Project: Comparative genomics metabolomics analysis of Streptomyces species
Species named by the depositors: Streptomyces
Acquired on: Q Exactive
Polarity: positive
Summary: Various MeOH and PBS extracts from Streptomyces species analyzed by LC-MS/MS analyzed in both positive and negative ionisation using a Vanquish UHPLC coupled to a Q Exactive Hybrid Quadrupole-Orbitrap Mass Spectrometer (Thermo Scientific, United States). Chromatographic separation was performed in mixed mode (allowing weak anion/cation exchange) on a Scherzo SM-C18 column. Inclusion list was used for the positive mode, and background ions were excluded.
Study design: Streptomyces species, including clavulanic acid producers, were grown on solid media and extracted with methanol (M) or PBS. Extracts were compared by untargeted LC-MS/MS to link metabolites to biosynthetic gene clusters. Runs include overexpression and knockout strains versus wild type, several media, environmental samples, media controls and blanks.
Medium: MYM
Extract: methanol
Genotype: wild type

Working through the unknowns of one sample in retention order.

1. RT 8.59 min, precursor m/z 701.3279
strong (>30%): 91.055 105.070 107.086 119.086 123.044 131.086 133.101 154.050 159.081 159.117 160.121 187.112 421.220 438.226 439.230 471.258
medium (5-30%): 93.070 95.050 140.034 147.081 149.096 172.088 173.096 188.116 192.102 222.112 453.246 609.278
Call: Low-mass fragments fit 159.117 C12H15+, 154.050 C7H8NO3+, 149.096 C10H13O+, 140.034 C6H6NO3+, 133.101 C10H13+, 131.086 C10H11+, 123.044 C7H7O2+, 119.086 C9H11+, 107.086 C8H11+, 105.070 C8H9+, 95.050 C6H7O+, 93.070 C7H9+, 91.055 C7H7+. Commonly read as 91.055 (benzyl or tropylium), though other structures fit. Formula candidates: C36H49N2O12+ (score 0.19, explains 94%).

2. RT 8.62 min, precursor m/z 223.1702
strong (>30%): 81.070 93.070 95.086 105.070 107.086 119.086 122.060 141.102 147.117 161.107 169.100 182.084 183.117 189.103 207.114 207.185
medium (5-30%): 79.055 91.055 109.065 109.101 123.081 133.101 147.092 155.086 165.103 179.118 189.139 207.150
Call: Low-mass fragments fit 165.103 C9H13N2O+, 147.117 C11H15+, 133.101 C10H13+, 123.081 C8H11O+, 119.086 C9H11+, 109.101 C8H13+, 109.065 C7H9O+, 107.086 C8H11+, 105.070 C8H9+, 95.086 C7H11+, 93.070 C7H9+, 91.055 C7H7+, 81.070 C6H9+, 79.055 C6H7+. Commonly read as 91.055 (benzyl or tropylium), though other structures fit.

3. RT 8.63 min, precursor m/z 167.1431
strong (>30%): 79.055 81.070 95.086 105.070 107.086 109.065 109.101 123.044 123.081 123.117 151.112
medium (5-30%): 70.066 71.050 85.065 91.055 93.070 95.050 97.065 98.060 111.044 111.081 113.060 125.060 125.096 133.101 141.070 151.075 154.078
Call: Mass differences fit C3H6 to 125.096, C4H8 to 111.081. Low-mass fragments fit 151.112 C10H15O+, 125.096 C8H13O+, 123.117 C9H15+, 123.081 C8H11O+, 111.081 C7H11O+, 109.101 C8H13+, 109.065 C7H9O+, 107.086 C8H11+, 97.065 C6H9O+, 95.086 C7H11+, 95.050 C6H7O+, 93.070 C7H9+, 85.065 C5H9O+, 81.070 C6H9+, 79.055 C6H7+.
